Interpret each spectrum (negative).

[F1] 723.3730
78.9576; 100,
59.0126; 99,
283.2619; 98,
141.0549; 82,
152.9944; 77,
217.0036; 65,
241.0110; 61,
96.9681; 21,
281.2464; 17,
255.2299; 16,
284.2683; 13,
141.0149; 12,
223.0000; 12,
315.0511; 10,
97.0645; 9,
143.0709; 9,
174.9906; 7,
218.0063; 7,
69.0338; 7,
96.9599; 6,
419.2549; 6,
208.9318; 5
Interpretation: Small ions: 143.0709 C7H11O3-, 141.0549 C7H9O3-. No formula scored well. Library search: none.

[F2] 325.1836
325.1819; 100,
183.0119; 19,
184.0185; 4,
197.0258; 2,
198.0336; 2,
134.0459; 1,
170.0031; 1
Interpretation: Composition C18H29O3S-; not identified further.

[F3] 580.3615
281.2464; 100 C18H33O2-,
78.9578; 30 O3P-,
59.0127; 27 C2H3O2-,
282.2514; 13,
152.9946; 11 C3H6O5P-,
224.0699; 8 C14H10NO2-,
283.2627; 4 C18H35O2-,
506.3231; 4,
168.0425; 3,
325.1821; 3,
96.9684; 2,
242.0803; 2,
96.9591; 2,
255.2322; 1,
141.0155; 1,
140.0106; 1,
223.0009; 1,
154.9036; 1,
80.9640; 1,
115.0390; 1,
235.9746; 1,
232.9760; 1
Interpretation: Tentatively the lipid LPC 18:1 (C26H52NO7P, [M+CH3COO]-). Confidence 0.61.

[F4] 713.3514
131.0333; 100 C5H7O4-,
78.9576; 57 O3P-,
87.0439; 54 C4H7O2-,
241.0111; 43 C6H10O8P-,
152.9942; 42 C3H6O5P-,
283.2614; 31 C18H35O2-,
59.0126; 28 C2H3O2-,
217.0036; 27 C11H6O3P-,
96.9679; 11 H2O4P-,
113.0231; 11 C5H5O3-,
312.9420; 10 C3H6O15P-,
315.0498; 9 C16H11O7-,
69.0338; 6 C4H5O-,
284.2663; 5,
210.9104; 5,
599.3168; 5 C27H52O12P-,
174.9930; 5,
232.9760; 4 C3H5O12-,
201.0259; 4,
294.9316; 4,
281.2463; 3,
325.1822; 3
Interpretation: Tentatively the lipid PI 23:1;O2 (C32H59O15P, [M-H]-). Confidence 0.64.

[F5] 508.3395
283.2623; 100 C18H35O2-,
281.2464; 47 C18H33O2-,
152.9946; 45 C3H6O5P-,
78.9578; 32 O3P-,
284.2676; 11,
280.2365; 9,
59.0128; 9 C2H3O2-,
282.2516; 5,
279.2322; 4,
96.9592; 4,
311.2975; 3,
224.0694; 3,
171.0048; 2,
168.0424; 2,
96.9682; 2,
158.9378; 2,
242.0801; 2,
80.9640; 2,
426.2814; 2,
140.0106; 2,
79.9560; 1,
227.0337; 1
Interpretation: Ion C25H51NO7P-, likely [M-H]- of C25H52NO7P; structure open. Likely class: Glycerophospholipids. Confidence 0.89.
Ranked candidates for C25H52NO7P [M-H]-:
  CCCCCCCCCCCCCCCCCC(=O)OCC(O)COP(=O)(O)OCCN(C)C: 0.47
  other: 0.53

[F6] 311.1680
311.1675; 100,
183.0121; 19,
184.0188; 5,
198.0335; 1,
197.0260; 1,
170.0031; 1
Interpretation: Ion C17H27O3S-, likely [M-H]- of C17H28O3S; structure open.

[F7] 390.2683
390.2640; 100 C20H40NO4S- precursor,
59.0127; 77 C2H3O2-,
217.0007; 51,
174.9905; 25,
79.9561; 16,
106.9798; 9 C2H3O3S-,
80.9640; 8 HO3S-,
124.0061; 5 C2H6NO3S-,
309.2785; 4 C20H37O2- (H3NO2S lost),
78.9577; 3,
87.0077; 3,
211.9266; 3,
167.9376; 2,
213.9252; 2,
96.9592; 2,
169.9356; 1,
212.9261; 1,
132.9808; 1,
218.0063; 1,
188.8771; 1,
153.9128; 1,
324.2901; 1
Interpretation: [M-H]- of C20H41NO4S; a weak lead is Tau-C18:0, CCCCCCCCCCCCCCCCCC(=O)NCCS(=O)(=O)O or something close to it. Confidence 0.56.
Ranked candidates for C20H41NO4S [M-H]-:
  Tau-C18:0, CCCCCCCCCCCCCCCCCC(=O)NCCS(=O)(=O)O: 0.56
  other: 0.44

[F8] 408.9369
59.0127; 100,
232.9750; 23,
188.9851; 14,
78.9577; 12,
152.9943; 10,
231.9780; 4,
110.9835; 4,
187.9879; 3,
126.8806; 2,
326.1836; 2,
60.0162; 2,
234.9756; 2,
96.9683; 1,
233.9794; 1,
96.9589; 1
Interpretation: Likely inorganic or metal-containing ion. Confidence 0.80.

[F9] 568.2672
152.9944; 100 C3H6O5P-,
78.9577; 37 O3P-,
269.2487; 6,
59.0127; 5 C2H3O2-,
217.0040; 4,
96.9681; 4,
171.0066; 3,
96.9589; 2,
153.9988; 2,
253.2166; 2,
449.2906; 1,
481.2324; 1,
283.2645; 1,
150.9789; 1
Interpretation: Tentatively the lipid LPS 22:6 (C28H44NO9P, [M-H]-). Confidence 0.54.

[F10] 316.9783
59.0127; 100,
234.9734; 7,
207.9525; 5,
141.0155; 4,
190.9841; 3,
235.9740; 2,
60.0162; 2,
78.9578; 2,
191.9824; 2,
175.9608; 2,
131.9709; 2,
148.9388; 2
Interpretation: Reads as salt cluster ion (C2H11O9Na6-). Confidence 0.88.

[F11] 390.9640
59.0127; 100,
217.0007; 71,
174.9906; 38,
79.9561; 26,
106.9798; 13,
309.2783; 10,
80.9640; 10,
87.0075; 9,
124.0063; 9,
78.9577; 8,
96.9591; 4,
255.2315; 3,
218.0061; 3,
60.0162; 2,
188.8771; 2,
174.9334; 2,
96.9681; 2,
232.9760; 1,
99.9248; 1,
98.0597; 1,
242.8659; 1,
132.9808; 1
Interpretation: Small ions: 87.0075 C3H3O3-, 59.0127 C2H3O2-. Ranked ion formulas (unconfirmed): C9H11O13S2- (score 0.09, explains 71%). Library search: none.

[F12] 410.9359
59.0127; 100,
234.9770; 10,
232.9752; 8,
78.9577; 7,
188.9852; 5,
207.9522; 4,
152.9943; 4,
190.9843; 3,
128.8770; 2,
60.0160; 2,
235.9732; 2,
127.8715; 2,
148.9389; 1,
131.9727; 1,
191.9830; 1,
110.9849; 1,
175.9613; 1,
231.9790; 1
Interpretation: Likely inorganic or metal-containing ion. Confidence 0.65.

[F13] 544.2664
152.9947; 100,
78.9578; 37 O3P-,
59.0128; 6 C2H3O2-,
96.9683; 4,
171.0044; 3,
457.2378; 2,
153.9971; 2,
462.2940; 2,
217.0008; 2,
196.0383; 1,
140.0107; 1
Interpretation: Tentatively the lipid LPS 18:1 (C24H46NO9P, [M+Na-2H]-). This ion alone may not settle the call. Confidence 0.67.

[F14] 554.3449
255.2321; 100 C16H31O2-,
59.0128; 22 C2H3O2-,
78.9578; 21 O3P-,
217.0008; 10,
152.9947; 10 C3H6O5P-,
256.2375; 10,
224.0700; 8 C14H10NO2-,
480.3052; 6 C23H47NO7P- (C3H6O2 lost),
168.0426; 3,
329.2489; 2,
242.0792; 2,
174.9896; 2,
327.2315; 1,
96.9681; 1,
283.2622; 1,
80.9640; 1,
481.3124; 1
Interpretation: Tentatively the lipid LPC 16:0 (C24H50NO7P, [M+CH3COO]-). Confidence 0.65.

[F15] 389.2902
59.0127; 100 C2H3O2-,
79.9561; 10,
78.9577; 9,
217.0041; 7,
80.9641; 6,
87.0075; 6 C3H3O3-,
174.9909; 5,
106.9798; 4,
124.0061; 3,
240.8671; 2,
152.9946; 2,
96.9589; 2,
96.9681; 2,
210.9302; 2,
230.8679; 2,
166.9396; 2,
186.8783; 2,
208.9318; 2,
212.9273; 1,
60.0162; 1,
134.0457; 1,
284.8607; 1
Interpretation: Ion C21H41O6-, likely [M-H]- of C21H42O6; structure open. Confidence 0.75.

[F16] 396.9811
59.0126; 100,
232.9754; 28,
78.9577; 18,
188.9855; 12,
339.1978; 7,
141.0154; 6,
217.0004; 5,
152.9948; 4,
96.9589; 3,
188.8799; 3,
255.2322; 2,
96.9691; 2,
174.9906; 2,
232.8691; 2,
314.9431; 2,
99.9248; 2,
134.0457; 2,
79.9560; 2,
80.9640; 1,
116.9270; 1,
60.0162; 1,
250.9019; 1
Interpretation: Likely inorganic or metal-containing ion. Confidence 0.80.

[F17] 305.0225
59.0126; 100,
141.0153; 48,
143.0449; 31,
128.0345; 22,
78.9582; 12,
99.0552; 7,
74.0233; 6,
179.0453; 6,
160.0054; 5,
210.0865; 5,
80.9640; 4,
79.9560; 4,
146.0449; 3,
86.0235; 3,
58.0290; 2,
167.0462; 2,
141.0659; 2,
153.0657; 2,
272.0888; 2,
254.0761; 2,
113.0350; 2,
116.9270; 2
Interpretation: Small ions: 99.0552 C4H7N2O-. No formula scored well. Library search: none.

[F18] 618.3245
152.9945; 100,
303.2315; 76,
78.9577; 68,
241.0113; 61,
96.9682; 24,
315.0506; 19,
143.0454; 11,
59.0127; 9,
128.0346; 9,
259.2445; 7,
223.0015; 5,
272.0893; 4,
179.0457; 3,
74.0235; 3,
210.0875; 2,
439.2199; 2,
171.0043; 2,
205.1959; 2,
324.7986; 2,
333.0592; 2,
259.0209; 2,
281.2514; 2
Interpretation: Small ions: 143.0454 C5H7N2O3-, 128.0346 C5H6NO3-, 59.0127 C2H3O2-. No formula scored well. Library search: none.

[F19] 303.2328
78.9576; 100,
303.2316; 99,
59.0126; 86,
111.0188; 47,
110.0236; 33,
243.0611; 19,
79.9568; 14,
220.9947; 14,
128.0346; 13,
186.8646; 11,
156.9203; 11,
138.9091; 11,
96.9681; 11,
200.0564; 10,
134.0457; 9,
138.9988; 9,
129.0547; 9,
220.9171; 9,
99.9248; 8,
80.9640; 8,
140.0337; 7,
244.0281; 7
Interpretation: Best ion formula, uncertain: C20H31O2-. Much of the strong signal is not assigned to this ion.

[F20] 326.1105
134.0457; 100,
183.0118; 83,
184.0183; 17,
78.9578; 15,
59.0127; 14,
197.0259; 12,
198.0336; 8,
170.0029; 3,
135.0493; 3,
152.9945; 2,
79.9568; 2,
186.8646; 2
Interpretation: Composition C12H16N5O6-; not identified further.

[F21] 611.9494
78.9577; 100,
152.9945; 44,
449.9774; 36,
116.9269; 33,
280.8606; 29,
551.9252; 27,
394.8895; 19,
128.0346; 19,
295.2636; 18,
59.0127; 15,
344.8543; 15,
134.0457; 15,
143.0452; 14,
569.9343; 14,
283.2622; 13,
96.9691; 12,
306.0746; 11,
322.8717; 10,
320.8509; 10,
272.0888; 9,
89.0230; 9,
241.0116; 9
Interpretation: Likely inorganic or metal-containing ion. Confidence 0.80.

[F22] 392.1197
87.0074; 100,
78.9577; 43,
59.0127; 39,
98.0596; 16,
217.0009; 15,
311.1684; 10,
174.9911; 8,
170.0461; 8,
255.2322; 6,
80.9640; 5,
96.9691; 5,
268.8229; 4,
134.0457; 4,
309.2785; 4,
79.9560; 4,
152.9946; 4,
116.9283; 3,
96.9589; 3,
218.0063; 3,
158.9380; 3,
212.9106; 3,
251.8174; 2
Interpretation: Small ions: 87.0074 C3H3O3-, 59.0127 C2H3O2-. No formula scored well. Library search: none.

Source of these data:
Species named by the depositors: Rattus norvegicus
Instrument: Thermo Q Exactive HF-X Orbitrap
Preparation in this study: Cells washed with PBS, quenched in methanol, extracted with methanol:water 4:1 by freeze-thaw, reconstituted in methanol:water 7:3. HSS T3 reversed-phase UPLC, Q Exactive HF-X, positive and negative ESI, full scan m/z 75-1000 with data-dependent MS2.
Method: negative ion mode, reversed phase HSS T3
Run details: material: Rat H9C2 cell line; chromatography: Reversed phase; ACQUITY UPLC HSS T3 (100 x 2.1mm,1.8um)
Project: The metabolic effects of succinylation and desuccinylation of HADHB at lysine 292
